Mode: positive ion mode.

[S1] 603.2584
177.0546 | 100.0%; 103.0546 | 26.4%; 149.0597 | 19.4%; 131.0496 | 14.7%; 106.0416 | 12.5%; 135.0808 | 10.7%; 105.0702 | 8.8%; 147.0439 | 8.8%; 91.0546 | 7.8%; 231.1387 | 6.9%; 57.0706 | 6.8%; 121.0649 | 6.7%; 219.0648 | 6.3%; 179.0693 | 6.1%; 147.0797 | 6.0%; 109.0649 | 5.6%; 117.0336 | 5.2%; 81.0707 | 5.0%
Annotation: Low-mass fragments fit 135.0808 C9H11O+, 121.0649 C8H9O+, 109.0649 C7H9O+, 105.0702 C8H9+, 103.0546 C8H7+, 91.0546 C7H7+. Formula: undetermined. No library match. Collision energy 27.5.

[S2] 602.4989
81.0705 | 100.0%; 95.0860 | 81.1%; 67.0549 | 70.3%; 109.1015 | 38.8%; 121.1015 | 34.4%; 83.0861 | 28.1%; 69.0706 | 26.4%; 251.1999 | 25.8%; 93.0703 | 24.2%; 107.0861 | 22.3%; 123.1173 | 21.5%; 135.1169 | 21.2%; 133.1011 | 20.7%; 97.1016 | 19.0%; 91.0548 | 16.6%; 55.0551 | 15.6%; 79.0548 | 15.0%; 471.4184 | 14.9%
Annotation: Likely formula C34H64O7 ([M+NH4]+, ion C34H68NO7+). Confidence 0.88. Collision energy 27.5.
Peaks: 251.1999 C16H27O2+; 135.1169 C10H15+; 133.1011 C10H13+; 123.1173 C9H15+; 121.1015 C9H13+; 109.1015 C8H13+; 107.0861 C8H11+; 97.1016 C7H13+; 95.0860 C7H11+; 93.0703 C7H9+; 91.0548 C7H7+; 83.0861 C6H11+; 81.0705 C6H9+; 79.0548 C6H7+; 69.0706 C5H9+; 67.0549 C5H7+; 55.0551 C4H7+

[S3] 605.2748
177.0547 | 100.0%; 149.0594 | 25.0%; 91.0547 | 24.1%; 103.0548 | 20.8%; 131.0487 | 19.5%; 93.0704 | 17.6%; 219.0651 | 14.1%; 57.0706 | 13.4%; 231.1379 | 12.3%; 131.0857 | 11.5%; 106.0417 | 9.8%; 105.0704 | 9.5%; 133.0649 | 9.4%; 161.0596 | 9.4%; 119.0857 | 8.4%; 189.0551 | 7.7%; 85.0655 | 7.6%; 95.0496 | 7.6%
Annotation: Formula candidates: C35H41O9+ 0.70. The first would be C35H40O9 as [M+H]+. Assuming C35H41O9+: peaks explained: 231.1379 C15H19O2+, 219.0651 C12H11O4+, 189.0551 C11H9O3+, 177.0547 C10H9O3+, 161.0596 C10H9O2+, 149.0594 C9H9O2+, 133.0649 C9H9O+, 131.0857 C10H11+, 131.0487 C9H7O+, 119.0857 C9H11+, 105.0704 C8H9+, 103.0548 C8H7+, 95.0496 C6H7O+, 93.0704 C7H9+, 91.0547 C7H7+, 85.0655 C5H9O+, 57.0706 C4H9+. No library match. Collision energy 27.5.

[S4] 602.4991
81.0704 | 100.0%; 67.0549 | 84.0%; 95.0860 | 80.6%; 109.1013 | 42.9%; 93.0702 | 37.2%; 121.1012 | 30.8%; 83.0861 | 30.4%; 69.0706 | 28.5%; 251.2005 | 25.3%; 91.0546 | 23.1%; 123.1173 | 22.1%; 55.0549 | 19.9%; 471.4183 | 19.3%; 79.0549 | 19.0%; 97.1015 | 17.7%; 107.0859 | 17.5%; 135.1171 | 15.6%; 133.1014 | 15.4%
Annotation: Likely formula C34H64O7 ([M+NH4]+, ion C34H68NO7+). Confidence 0.86. Collision energy 27.5.
Peaks: 251.2005 C16H27O2+; 135.1171 C10H15+; 133.1014 C10H13+; 123.1173 C9H15+; 121.1012 C9H13+; 109.1013 C8H13+; 107.0859 C8H11+; 97.1015 C7H13+; 95.0860 C7H11+; 93.0702 C7H9+; 91.0546 C7H7+; 83.0861 C6H11+; 81.0704 C6H9+; 79.0549 C6H7+; 69.0706 C5H9+; 67.0549 C5H7+; 55.0549 C4H7+

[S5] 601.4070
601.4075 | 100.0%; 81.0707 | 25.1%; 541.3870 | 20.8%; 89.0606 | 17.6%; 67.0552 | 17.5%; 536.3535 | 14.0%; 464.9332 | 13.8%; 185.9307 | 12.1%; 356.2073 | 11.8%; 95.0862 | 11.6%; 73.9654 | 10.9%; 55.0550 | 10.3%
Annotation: Tentative composition C34H58NaO7+. Confidence 0.68. Collision energy 27.5.
Peaks: 601.4075 C34H58NaO7+ (precursor); 541.3870 C32H54NaO5+ loss of C2H4O2; 95.0862 C7H11+; 81.0707 C6H9+; 67.0552 C5H7+; 55.0550 C4H7+

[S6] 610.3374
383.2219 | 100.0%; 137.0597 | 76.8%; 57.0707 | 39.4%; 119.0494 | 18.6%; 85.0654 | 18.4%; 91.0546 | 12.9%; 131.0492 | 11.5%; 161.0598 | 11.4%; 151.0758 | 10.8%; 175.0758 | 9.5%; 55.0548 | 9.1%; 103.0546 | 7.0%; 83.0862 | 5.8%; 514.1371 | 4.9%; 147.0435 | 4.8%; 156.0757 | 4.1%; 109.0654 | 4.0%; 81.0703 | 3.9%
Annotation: Low-mass fragments fit 151.0758 C9H11O2+, 103.0546 C8H7+, 91.0546 C7H7+, 85.0654 C5H9O+, 55.0548 C4H7+. Formula: undetermined. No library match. Collision energy 27.5.

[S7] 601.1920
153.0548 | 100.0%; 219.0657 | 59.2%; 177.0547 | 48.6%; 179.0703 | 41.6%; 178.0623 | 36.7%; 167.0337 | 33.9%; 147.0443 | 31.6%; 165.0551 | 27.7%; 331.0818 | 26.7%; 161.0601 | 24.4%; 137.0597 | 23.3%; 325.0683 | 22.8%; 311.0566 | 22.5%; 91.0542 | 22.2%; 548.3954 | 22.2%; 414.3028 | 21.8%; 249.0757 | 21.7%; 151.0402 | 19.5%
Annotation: Low-mass fragments fit 153.0548 C8H9O3+, 91.0542 C7H7+. Formula: undetermined. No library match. Collision energy 27.5.

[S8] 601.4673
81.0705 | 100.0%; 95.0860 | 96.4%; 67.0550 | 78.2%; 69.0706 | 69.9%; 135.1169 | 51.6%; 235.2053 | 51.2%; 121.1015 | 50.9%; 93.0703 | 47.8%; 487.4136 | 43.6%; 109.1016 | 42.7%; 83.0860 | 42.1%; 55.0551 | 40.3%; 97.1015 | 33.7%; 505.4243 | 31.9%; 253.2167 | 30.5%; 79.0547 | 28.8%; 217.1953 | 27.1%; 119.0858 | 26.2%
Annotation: Low-mass fragments fit 135.1169 C10H15+, 121.1015 C9H13+, 119.0858 C9H11+, 109.1016 C8H13+, 97.1015 C7H13+, 95.0860 C7H11+, 93.0703 C7H9+, 83.0860 C6H11+, 81.0705 C6H9+, 79.0547 C6H7+. Formula: undetermined. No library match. Collision energy 27.5.

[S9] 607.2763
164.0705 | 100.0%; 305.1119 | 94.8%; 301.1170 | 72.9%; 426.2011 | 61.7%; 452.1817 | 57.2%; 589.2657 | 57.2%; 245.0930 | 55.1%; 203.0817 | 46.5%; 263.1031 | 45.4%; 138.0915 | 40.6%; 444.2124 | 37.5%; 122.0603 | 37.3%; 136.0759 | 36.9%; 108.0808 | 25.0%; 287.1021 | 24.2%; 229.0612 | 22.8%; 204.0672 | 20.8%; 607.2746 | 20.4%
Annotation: Likely formula C32H38N4O8 ([M+H]+, ion C32H39N4O8+). Confidence 0.80. Collision energy 27.5.
Peaks: 607.2746 C32H39N4O8+ (precursor); 589.2657 C32H37N4O7+ loss of H2O; 452.1817 C24H26N3O6+; 444.2124 C23H30N3O6+; 426.2011 C20H30N2O8+•; 305.1119 C12H19NO8+•; 301.1170 C13H19NO7+•; 287.1021 C15H15N2O4+; 263.1031 C13H15N2O4+; 245.0930 C13H13N2O3+; 229.0612 C12H9N2O3+; 203.0817 C11H11N2O2+; 164.0705 C9H10NO2+; 138.0915 C8H12NO+; 136.0759 C8H10NO+; 122.0603 C7H8NO+; 108.0808 C7H10N+

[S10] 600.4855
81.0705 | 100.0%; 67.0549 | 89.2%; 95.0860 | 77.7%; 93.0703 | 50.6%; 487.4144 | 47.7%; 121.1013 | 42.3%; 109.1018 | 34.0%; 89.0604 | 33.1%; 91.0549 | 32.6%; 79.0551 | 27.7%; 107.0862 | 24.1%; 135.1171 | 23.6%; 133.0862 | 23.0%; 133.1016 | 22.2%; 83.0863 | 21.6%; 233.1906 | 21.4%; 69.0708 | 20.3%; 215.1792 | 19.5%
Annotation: Low-mass fragments fit 135.1171 C10H15+, 133.1016 C10H13+, 133.0862 C6H13O3+, 121.1013 C9H13+, 109.1018 C8H13+, 107.0862 C8H11+, 95.0860 C7H11+, 93.0703 C7H9+. Formula: undetermined. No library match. Collision energy 27.5.

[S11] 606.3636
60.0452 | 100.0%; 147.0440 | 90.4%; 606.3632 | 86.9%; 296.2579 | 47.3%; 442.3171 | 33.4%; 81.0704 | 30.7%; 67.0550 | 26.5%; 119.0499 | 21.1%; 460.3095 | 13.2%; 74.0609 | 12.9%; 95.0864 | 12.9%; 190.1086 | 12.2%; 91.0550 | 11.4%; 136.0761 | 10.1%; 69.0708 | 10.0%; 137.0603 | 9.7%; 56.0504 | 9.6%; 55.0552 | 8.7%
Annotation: Tentative composition C33H52NO9+. Confidence 0.81. Collision energy 27.5.
Peaks: 606.3632 C33H52NO9+ (precursor); 442.3171 C24H44NO6+; 296.2579 C18H34NO2+; 190.1086 C8H16NO4+; 147.0440 C9H7O2+; 137.0603 C8H9O2+; 136.0761 C8H10NO+; 119.0499 C8H7O+; 95.0864 C7H11+; 91.0550 C7H7+; 81.0704 C6H9+; 74.0609 C3H8NO+; 69.0708 C5H9+; 67.0550 C5H7+; 60.0452 C2H6NO+; 56.0504 C3H6N+; 55.0552 C4H7+

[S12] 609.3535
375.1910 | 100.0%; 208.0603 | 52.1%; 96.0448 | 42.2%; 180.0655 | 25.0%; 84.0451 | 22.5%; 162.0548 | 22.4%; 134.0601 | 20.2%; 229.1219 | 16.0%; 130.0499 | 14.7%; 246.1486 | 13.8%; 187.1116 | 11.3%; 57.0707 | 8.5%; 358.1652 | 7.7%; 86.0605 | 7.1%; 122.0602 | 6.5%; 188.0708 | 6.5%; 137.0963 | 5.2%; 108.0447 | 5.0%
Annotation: Low-mass fragments fit 137.0963 C9H13O+, 130.0499 C5H8NO3+, 122.0602 C7H8NO+, 96.0448 C5H6NO+, 86.0605 C4H8NO+. Formula candidates: C35H49N2O7+ 0.40. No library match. Collision energy 27.5.

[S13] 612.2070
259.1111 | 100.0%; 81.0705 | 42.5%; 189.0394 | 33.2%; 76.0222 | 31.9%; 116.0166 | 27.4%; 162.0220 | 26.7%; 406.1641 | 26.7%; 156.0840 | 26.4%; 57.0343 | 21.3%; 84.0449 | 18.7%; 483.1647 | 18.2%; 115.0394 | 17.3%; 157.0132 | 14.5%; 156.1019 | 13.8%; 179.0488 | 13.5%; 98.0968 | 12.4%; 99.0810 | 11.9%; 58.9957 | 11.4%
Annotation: Neutral losses: C5H7NO3 to 483.1647. Low-mass fragments fit 157.0132 C6H5O5+, 156.1019 C8H14NO2+, 115.0394 C5H7O3+, 99.0810 C6H11O+, 98.0968 C6H12N+, 84.0449 C4H6NO+. Formula: undetermined. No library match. Collision energy 27.5.

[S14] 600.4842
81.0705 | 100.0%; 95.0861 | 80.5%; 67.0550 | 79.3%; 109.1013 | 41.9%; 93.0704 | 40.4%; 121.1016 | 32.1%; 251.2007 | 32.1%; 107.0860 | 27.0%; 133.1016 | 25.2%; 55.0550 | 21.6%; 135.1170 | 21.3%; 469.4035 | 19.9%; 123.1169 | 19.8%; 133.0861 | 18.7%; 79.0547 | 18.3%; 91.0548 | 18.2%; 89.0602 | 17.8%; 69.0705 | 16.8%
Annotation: Low-mass fragments fit 135.1170 C10H15+, 133.1016 C10H13+, 133.0861 C6H13O3+, 123.1169 C9H15+, 121.1016 C9H13+, 109.1013 C8H13+, 107.0860 C8H11+, 95.0861 C7H11+, 93.0704 C7H9+, 91.0548 C7H7+, 89.0602 C4H9O2+, 81.0705 C6H9+, 79.0547 C6H7+. Formula: undetermined. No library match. Collision energy 27.5.

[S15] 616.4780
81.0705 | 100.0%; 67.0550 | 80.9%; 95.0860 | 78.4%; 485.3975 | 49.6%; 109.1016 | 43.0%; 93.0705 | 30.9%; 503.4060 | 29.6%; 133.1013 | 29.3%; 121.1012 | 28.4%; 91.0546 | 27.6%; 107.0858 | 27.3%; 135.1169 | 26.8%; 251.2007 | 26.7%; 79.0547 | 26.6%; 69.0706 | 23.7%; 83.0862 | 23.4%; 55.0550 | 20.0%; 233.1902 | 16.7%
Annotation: Tentative composition C34H66NO8+. Confidence 0.63. Collision energy 27.5.
Peaks: 251.2007 C16H27O2+; 233.1902 C16H25O+; 135.1169 C10H15+; 133.1013 C10H13+; 121.1012 C9H13+; 109.1016 C8H13+; 107.0858 C8H11+; 95.0860 C7H11+; 93.0705 C7H9+; 91.0546 C7H7+; 83.0862 C6H11+; 81.0705 C6H9+; 79.0547 C6H7+; 69.0706 C5H9+; 67.0550 C5H7+; 55.0550 C4H7+

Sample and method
Organism listed for the study: Ginkgo biloba
Instrument: Q Exactive
Data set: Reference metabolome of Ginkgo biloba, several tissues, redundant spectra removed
